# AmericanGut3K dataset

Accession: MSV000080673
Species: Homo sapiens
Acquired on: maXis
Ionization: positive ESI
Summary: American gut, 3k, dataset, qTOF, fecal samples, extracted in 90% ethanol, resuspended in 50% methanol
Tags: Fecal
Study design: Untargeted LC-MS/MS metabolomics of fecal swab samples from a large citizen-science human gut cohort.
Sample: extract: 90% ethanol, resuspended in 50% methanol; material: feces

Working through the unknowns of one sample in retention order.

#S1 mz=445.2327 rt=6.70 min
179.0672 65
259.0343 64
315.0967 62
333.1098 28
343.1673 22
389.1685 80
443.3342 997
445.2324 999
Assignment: Ion formula probably C20H39NaO7P+.

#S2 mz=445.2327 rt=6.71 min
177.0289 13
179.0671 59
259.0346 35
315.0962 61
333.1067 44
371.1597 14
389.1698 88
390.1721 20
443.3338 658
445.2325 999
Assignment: Ion formula probably C20H39NaO7P+.

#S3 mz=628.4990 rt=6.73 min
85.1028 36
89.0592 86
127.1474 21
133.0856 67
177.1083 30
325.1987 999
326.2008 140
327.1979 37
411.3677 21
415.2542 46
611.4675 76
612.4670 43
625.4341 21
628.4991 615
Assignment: Ion formula probably C32H70NO10+.
Fragment ions: 89.0592 C4H9O2+; 133.0856 C6H13O3+; 325.1987 C18H29O5+; 415.2542 C18H39O10+; 612.4670 C31H66NO10+ loss of CH4; 628.4991 precursor
Chance of each structure for C32H66O10 [M+NH4]+: CCCCCCCCCCCCCCOCCOCCOCCOCCOCCOCCOCCOCCOCCO 0.44; none of these 0.56

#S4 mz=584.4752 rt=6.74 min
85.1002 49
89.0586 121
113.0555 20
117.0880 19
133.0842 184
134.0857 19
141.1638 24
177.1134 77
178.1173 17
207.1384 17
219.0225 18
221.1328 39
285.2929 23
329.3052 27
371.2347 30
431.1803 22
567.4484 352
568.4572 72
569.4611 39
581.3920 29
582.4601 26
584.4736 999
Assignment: Ion formula probably C30H66NO9+. This scan alone may not settle the call.
Fragment ions: 85.1002 C6H13+; 89.0586 C4H9O2+; 141.1638 C10H21+; 177.1134 C11H15NO+•; 207.1384 C13H19O2+; 221.1328 C17H17+; 567.4484 C30H63O9+ loss of NH3; 584.4736 precursor

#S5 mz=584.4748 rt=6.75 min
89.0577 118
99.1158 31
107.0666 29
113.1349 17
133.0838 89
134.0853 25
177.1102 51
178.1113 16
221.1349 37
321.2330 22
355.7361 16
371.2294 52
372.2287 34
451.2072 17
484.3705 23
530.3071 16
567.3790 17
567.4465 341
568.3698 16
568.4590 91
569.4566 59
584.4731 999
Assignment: Ion formula probably C30H66NO9+. This scan alone may not settle the call.

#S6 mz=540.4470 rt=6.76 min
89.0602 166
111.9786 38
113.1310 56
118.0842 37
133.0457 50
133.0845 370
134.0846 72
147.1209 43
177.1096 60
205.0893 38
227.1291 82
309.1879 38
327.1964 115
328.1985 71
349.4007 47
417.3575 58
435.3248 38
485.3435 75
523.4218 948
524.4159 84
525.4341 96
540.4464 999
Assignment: Ion C28H62NO8+, likely [M+NH4]+ of C28H58O8; structure open. This scan alone may not settle the call.
Fragment ions: 523.4218 C28H59O8+ loss of NH3; 524.4159 C27H58NO8+ loss of CH4; 540.4464 precursor
Chance of each structure for C28H58O8 [M+NH4]+: CCCCCCCCCCCCCCOCCOCCOCCOCCOCCOCCOCCO 0.24; none of these 0.76

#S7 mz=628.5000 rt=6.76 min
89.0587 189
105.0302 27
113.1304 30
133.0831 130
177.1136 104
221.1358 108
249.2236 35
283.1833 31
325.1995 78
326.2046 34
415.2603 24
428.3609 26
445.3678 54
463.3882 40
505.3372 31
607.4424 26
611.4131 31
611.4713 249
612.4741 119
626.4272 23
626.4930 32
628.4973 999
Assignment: Ion formula probably C32H70NO10+.

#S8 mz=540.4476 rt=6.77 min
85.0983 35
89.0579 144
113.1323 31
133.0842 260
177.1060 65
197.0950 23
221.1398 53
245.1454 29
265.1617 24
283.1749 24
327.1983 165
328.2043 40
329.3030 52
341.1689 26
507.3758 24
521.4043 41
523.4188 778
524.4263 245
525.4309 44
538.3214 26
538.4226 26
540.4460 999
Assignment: Ion formula probably C28H62NO8+. This scan alone may not settle the call.

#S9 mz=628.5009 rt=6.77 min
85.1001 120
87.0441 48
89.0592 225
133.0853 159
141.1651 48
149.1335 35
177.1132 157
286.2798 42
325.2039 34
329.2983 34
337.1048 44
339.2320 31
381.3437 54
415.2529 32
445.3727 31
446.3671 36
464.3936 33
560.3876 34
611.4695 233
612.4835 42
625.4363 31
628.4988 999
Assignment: Ion formula probably C32H70NO10+.
Fragment ions: 85.1001 C6H13+; 87.0441 C4H7O2+; 89.0592 C4H9O2+; 133.0853 C6H13O3+; 339.2320 C23H31O2+; 415.2529 C18H39O10+; 464.3936 C25H54NO6+; 611.4695 C32H67O10+ loss of NH3; 628.4988 precursor
Chance of each structure for C32H66O10 [M+NH4]+: CCCCCCCCCCCCCCOCCOCCOCCOCCOCCOCCOCCOCCOCCO 0.44; none of these 0.56

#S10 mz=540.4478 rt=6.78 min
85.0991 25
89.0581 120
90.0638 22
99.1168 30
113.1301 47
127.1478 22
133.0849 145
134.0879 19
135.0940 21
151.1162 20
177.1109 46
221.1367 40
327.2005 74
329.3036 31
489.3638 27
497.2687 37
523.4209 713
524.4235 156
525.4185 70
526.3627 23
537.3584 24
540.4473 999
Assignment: Ion C28H62NO8+, likely [M+NH4]+ of C28H58O8; structure open. This scan alone may not settle the call.
Fragment ions: 99.1168 C7H15+; 327.2005 C14H31O8+; 523.4209 C28H59O8+ loss of NH3; 540.4473 precursor
Chance of each structure for C28H58O8 [M+NH4]+: CCCCCCCCCCCCCCOCCOCCOCCOCCOCCOCCOCCO 0.24; none of these 0.76

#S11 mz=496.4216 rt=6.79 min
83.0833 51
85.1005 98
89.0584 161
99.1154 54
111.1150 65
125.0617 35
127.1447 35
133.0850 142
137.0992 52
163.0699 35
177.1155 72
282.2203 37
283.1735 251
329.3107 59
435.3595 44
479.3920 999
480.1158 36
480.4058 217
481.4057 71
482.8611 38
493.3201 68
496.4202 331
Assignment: [M+NH4]+ of C26H54O7; a weak lead is 3,6,9,12,15,18-Hexaoxadotriacontan-1-ol, CCCCCCCCCCCCCCOCCOCCOCCOCCOCCOCCO or something close to it. This scan alone may not settle the call.
Fragment ions: 85.1005 C6H13+; 283.1735 C12H27O7+; 479.3920 C26H55O7+ loss of NH3; 496.4202 precursor
Chance of each structure for C26H54O7 [M+NH4]+: 3,6,9,12,15,18-Hexaoxadotriacontan-1-ol, CCCCCCCCCCCCCCOCCOCCOCCOCCOCCOCCO 0.62; none of these 0.38

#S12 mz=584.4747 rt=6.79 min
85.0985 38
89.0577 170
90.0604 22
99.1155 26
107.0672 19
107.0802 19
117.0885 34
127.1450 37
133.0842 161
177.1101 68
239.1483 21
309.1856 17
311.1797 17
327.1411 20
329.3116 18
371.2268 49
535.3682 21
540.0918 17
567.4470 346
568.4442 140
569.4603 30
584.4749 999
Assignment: Ion formula probably C30H66NO9+. This scan alone may not settle the call.
Fragment ions: 239.1483 C10H23O6+; 371.2268 C16H35O9+; 567.4470 C30H63O9+ loss of NH3; 568.4442 C29H62NO9+ loss of CH4; 584.4749 precursor

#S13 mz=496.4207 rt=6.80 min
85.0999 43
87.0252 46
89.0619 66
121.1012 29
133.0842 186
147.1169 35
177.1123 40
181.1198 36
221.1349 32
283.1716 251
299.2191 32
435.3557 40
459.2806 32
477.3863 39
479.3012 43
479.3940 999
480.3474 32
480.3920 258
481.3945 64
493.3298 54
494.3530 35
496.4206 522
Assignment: [M+NH4]+ of C26H54O7; a weak lead is 3,6,9,12,15,18-Hexaoxadotriacontan-1-ol, CCCCCCCCCCCCCCOCCOCCOCCOCCOCCOCCO or something close to it. This scan alone may not settle the call.
Fragment ions: 85.0999 C6H13+; 479.3940 C26H55O7+ loss of NH3; 496.4206 precursor
Chance of each structure for C26H54O7 [M+NH4]+: 3,6,9,12,15,18-Hexaoxadotriacontan-1-ol, CCCCCCCCCCCCCCOCCOCCOCCOCCOCCOCCO 0.62; none of these 0.38

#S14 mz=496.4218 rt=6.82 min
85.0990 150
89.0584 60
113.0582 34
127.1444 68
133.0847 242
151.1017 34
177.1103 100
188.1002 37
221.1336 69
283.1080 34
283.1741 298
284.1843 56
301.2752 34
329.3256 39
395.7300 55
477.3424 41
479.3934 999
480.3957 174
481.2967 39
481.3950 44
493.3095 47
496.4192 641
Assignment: Ion formula probably C26H58NO7+.
Fragment ions: 283.1741 C12H27O7+; 479.3934 C26H55O7+ loss of NH3; 496.4192 precursor
Chance of each structure for C26H54O7 [M+NH4]+: 3,6,9,12,15,18-Hexaoxadotriacontan-1-ol, CCCCCCCCCCCCCCOCCOCCOCCOCCOCCOCCO 0.44; none of these 0.56

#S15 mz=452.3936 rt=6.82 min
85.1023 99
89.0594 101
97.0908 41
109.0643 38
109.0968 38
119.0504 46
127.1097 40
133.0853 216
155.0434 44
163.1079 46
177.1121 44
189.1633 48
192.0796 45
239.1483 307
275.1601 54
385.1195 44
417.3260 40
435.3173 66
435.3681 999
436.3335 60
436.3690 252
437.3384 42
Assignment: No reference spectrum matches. No formula scored well. Losses from the precursor: NH3 to 435.3681. Small ions: 89.0594 C4H9O2+.

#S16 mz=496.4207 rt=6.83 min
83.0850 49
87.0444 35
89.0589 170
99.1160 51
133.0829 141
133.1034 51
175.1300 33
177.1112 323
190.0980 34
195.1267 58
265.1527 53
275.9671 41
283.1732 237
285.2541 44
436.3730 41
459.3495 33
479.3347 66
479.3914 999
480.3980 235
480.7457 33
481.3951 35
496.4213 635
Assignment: [M+NH4]+ of C26H54O7; a weak lead is 3,6,9,12,15,18-Hexaoxadotriacontan-1-ol, CCCCCCCCCCCCCCOCCOCCOCCOCCOCCOCCO or something close to it.
Fragment ions: 83.0850 C6H11+; 99.1160 C7H15+; 283.1732 C12H27O7+; 479.3914 C26H55O7+ loss of NH3; 496.4213 precursor
Chance of each structure for C26H54O7 [M+NH4]+: 3,6,9,12,15,18-Hexaoxadotriacontan-1-ol, CCCCCCCCCCCCCCOCCOCCOCCOCCOCCOCCO 0.68; none of these 0.32

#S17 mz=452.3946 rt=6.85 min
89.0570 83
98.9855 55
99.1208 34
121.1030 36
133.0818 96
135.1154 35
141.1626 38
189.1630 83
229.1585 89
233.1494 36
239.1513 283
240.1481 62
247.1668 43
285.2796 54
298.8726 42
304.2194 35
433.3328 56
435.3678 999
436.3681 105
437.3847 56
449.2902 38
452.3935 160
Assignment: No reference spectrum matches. No formula scored well. Losses from the precursor: NH3 to 435.3678.

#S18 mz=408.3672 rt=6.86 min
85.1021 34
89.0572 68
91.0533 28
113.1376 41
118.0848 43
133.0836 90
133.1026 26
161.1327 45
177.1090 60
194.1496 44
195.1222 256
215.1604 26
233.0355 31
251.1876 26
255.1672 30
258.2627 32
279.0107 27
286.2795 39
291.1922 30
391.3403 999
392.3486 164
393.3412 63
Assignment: Ion formula probably C22H50NO5+. This ion alone may not settle the call.
Fragment ions: 161.1327 C12H17+; 195.1222 C8H19O5+; 391.3403 C22H47O5+ loss of NH3

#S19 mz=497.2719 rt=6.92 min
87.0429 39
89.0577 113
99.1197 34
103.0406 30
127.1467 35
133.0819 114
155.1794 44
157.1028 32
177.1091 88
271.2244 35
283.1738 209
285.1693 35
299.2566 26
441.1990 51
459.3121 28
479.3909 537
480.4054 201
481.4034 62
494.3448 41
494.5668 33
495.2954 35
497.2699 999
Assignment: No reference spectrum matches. No formula scored well. Small ions: 155.1794 C11H23+, 87.0429 C4H7O2+.

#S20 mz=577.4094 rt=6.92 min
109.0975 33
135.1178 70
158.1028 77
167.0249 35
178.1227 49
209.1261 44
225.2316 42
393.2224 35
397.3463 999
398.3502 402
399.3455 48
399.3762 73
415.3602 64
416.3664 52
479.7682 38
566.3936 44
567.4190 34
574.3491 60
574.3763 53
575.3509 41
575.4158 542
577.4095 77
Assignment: Ion formula probably C34H57O7+. This scan alone may not settle the call.
Fragment ions: 397.3463 C28H45O+; 399.3455 C24H47O4+; 577.4095 precursor
Chance of each structure for C34H56O7 [M+H]+: CC1CCC2(CC3CC4C5CCC6CC(OC7OC(CO)C(O)C(O)C7O)CCC6(C)C5CCC4(C)C3C2C)OC1 0.07; CC(C)C(C)CCC(C)C1CCC2C3CC=C4CC(OC5OC(CO)C(O)C(O)C5O)CCC4(C)C3C(=O)CC12C 0.06; none of these 0.87

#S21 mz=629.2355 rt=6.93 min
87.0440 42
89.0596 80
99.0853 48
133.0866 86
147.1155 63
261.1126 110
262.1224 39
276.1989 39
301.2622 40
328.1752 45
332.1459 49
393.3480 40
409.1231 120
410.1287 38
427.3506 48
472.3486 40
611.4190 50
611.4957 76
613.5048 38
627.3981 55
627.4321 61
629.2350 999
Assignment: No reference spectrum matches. No formula scored well. Small ions: 133.0866 C6H13O3+, 89.0596 C4H9O2+, 87.0440 C4H7O2+.

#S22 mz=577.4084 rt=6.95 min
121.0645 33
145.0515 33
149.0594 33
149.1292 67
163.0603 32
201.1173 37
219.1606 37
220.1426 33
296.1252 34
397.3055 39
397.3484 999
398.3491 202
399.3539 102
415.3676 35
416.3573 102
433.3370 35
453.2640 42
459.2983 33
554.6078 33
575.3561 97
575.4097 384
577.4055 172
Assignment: Ion formula probably C34H57O7+. This scan alone may not settle the call.
